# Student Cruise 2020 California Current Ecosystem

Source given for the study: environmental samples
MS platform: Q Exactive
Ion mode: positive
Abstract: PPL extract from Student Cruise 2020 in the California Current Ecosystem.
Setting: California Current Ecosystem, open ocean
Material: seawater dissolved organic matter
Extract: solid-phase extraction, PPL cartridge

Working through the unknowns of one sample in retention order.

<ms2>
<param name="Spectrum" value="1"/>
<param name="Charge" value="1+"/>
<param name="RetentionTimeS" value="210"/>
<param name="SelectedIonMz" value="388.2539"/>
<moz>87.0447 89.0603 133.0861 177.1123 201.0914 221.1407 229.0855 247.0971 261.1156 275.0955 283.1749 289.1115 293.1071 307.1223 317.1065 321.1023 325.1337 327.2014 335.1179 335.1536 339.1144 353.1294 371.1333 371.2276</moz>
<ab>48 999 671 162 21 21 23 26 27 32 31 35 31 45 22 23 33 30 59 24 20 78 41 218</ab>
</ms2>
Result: Likely Octaethylene glycol, OCCOCCOCCOCCOCCOCCOCCOCCO (C16H34O9, [M+NH4]+). Likely class: Organooxygen compounds.
Ranked candidates for C16H34O9 [M+NH4]+: 0.87 Octaethylene glycol, OCCOCCOCCOCCOCCOCCOCCOCCO; 0.13 other
Fragment ions: 87.0447: C4H7O2+; 89.0603: C4H9O2+ (piece *CCOCCO); 133.0861: C6H13O3+ (piece *CCOCCOCCO); 177.1123: C8H17O4+ (piece *CCOCCOCCOCCO); 371.2276: C16H35O9+ (loss of NH3)

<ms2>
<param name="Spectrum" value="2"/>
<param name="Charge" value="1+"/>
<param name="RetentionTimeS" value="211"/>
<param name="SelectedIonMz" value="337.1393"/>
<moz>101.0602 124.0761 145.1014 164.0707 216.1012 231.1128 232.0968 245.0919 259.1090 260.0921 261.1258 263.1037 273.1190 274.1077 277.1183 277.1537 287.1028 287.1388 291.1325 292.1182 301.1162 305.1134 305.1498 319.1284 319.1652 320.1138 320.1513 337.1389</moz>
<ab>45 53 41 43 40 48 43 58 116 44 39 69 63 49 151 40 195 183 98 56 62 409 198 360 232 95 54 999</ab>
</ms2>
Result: Best ion formula, uncertain: C16H21N2O6+.
Fragment ions: 101.0602: C5H9O2+; 124.0761: C7H10NO+; 145.1014: C11H13+ (loss of C5H8N2O6); 164.0707: C9H10NO2+ (loss of C7H11NO4); 231.1128: C13H15N2O2+ (loss of C3H6O4); 232.0968: C13H14NO3+ (loss of C3H7NO3); 245.0919: C13H13N2O3+ (loss of C3H8O3); 259.1090: C14H15N2O3+ (loss of C2H6O3); 260.0921: C14H14NO4+ (loss of C2H7NO2); 263.1037: C13H15N2O4+ (loss of C3H6O2); 274.1077: C15H16NO4+ (loss of CH5NO2); 277.1183: C14H17N2O4+ (loss of C2H4O2); 287.1028: C15H15N2O4+ (loss of CH6O2); 292.1182: C15H18NO5+ (loss of CH3NO); 305.1134: C15H17N2O5+ (loss of CH4O); 320.1138: C16H18NO6+ (loss of NH3); 337.1389: C16H21N2O6+ precursor

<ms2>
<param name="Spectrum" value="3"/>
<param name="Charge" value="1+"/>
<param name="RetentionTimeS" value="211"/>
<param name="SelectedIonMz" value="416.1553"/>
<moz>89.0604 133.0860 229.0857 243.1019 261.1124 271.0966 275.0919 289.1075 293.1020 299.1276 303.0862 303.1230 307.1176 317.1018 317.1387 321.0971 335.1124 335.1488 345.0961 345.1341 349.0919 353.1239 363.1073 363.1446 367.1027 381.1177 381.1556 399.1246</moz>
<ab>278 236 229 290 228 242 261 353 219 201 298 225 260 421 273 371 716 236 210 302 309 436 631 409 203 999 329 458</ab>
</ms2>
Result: Likely formula C18H22O10 ([M+NH4]+, ion C18H26NO10+).

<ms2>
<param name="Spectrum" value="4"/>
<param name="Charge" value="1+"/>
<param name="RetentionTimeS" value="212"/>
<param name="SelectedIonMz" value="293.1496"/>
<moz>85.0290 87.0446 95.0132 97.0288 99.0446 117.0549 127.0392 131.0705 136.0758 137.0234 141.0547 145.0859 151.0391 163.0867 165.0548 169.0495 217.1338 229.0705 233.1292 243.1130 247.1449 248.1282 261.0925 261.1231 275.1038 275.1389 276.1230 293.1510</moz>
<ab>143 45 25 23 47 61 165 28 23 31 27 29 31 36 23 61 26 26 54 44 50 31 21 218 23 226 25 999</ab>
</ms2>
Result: Likely formula C15H20N2O4 ([M+H]+, ion C15H21N2O4+).
Fragment ions: 85.0290: C4H5O2+; 87.0446: C4H7O2+; 95.0132: C5H3O2+ (loss of C10H18N2O2); 97.0288: C5H5O2+ (loss of C10H16N2O2); 99.0446: C5H7O2+ (loss of C10H14N2O2); 117.0549: C5H9O3+ (loss of C10H12N2O); 127.0392: C6H7O3+ (loss of C9H14N2O); 131.0705: C6H11O3+ (loss of C9H10N2O); 136.0758: C8H10NO+ (loss of C7H11NO3); 137.0234: C7H5O3+ (loss of C8H16N2O); 141.0547: C7H9O3+ (loss of C8H12N2O); 145.0859: C7H13O3+ (loss of C8H8N2O); 151.0391: C8H7O3+ (loss of C7H14N2O); 163.0867: C9H11N2O+ (loss of C6H10O3); 165.0548: C9H9O3+ (loss of C6H12N2O); 169.0495: C8H9O4+ (loss of C7H12N2); 217.1338: C13H17N2O+ (loss of C2H4O3); 233.1292: C13H17N2O2+ (loss of C2H4O2); 243.1130: C14H15N2O2+ (loss of CH6O2); 247.1449: C14H19N2O2+ (loss of CH2O2); 248.1282: C14H18NO3+ (loss of CH3NO); 275.1389: C15H19N2O3+ (loss of H2O); 276.1230: C15H18NO4+ (loss of NH3); 293.1510: C15H21N2O4+ precursor

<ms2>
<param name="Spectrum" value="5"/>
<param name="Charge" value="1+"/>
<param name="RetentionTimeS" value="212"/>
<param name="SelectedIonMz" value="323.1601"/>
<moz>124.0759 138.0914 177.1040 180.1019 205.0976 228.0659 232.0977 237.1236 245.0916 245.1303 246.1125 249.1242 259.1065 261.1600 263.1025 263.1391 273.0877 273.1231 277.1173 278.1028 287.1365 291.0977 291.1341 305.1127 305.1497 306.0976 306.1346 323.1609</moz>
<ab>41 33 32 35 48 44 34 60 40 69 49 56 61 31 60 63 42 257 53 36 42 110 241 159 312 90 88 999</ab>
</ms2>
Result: Best ion formula, uncertain: C16H23N2O5+.
Fragment ions: 124.0759: C7H10NO+ (loss of C9H13NO4); 138.0914: C8H12NO+ (loss of C8H11NO4); 180.1019: C10H14NO2+ (loss of C6H9NO3); 205.0976: C11H13N2O2+ (loss of C5H10O3); 228.0659: C13H10NO3+ (loss of C3H13NO2); 232.0977: C13H14NO3+ (loss of C3H9NO2); 237.1236: C12H17N2O3+ (loss of C4H6O2); 246.1125: C14H16NO3+ (loss of C2H7NO2); 249.1242: C13H17N2O3+ (loss of C3H6O2); 261.1600: C15H21N2O2+ (loss of CH2O3); 263.1025: C13H15N2O4+ (loss of C3H8O); 263.1391: C14H19N2O3+ (loss of C2H4O2); 278.1028: C14H16NO5+ (loss of C2H7N); 291.1341: C15H19N2O4+ (loss of CH4O); 305.1497: C16H21N2O4+ (loss of H2O); 306.1346: C16H20NO5+ (loss of NH3); 323.1609: C16H23N2O5+ precursor

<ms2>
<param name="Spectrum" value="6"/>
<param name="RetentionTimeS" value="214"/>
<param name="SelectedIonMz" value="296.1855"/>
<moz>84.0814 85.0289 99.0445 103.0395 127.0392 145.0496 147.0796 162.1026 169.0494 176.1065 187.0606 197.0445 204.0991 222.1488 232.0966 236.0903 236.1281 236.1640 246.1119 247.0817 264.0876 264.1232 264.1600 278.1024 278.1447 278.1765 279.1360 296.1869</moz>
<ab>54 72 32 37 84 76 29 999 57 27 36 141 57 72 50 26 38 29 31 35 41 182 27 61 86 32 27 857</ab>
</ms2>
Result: Best ion formula, uncertain: C16H26NO4+. This spectrum alone may not be enough to confirm it.

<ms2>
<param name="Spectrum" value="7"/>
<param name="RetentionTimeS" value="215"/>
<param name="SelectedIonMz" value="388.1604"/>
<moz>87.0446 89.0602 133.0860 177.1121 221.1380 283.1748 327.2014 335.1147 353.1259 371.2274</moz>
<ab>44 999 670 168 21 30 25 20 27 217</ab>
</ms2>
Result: Likely formula C17H22O9 ([M+NH4]+, ion C17H26NO9+).
Fragment ions: 87.0446: C4H7O2+; 89.0602: C4H9O2+; 133.0860: C6H13O3+; 177.1121: C8H17O4+

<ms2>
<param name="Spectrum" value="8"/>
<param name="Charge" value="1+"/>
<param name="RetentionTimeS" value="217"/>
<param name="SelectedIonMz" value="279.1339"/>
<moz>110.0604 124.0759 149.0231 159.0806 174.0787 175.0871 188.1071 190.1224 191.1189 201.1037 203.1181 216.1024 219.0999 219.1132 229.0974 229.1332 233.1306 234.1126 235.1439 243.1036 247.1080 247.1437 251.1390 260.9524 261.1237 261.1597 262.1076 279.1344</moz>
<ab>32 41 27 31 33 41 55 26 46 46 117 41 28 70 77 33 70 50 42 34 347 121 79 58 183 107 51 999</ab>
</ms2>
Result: Likely formula C14H18N2O4 ([M+H]+, ion C14H19N2O4+).
Fragment ions: 110.0604: C6H8NO+ (loss of C8H11NO3); 124.0759: C7H10NO+ (loss of C7H9NO3); 149.0231: C8H5O3+ (loss of C6H14N2O); 159.0806: C11H11O+ (loss of C3H8N2O3); 175.0871: C10H11N2O+ (loss of C4H8O3); 188.1071: C12H14NO+ (loss of C2H5NO3); 190.1224: C12H16NO+ (loss of C2H3NO3); 191.1189: C11H15N2O+ (loss of C3H4O3); 201.1037: C12H13N2O+ (loss of C2H6O3); 203.1181: C12H15N2O+ (loss of C2H4O3); 216.1024: C13H14NO2+ (loss of CH5NO2); 219.1132: C12H15N2O2+ (loss of C2H4O2); 229.0974: C13H13N2O2+ (loss of CH6O2); 234.1126: C13H16NO3+ (loss of CH3NO); 235.1439: C13H19N2O2+ (loss of CO2); 247.1080: C13H15N2O3+ (loss of CH4O); 251.1390: C13H19N2O3+ (loss of CO); 261.1237: C14H17N2O3+ (loss of H2O); 262.1076: C14H16NO4+ (loss of NH3); 279.1344: C14H19N2O4+ precursor
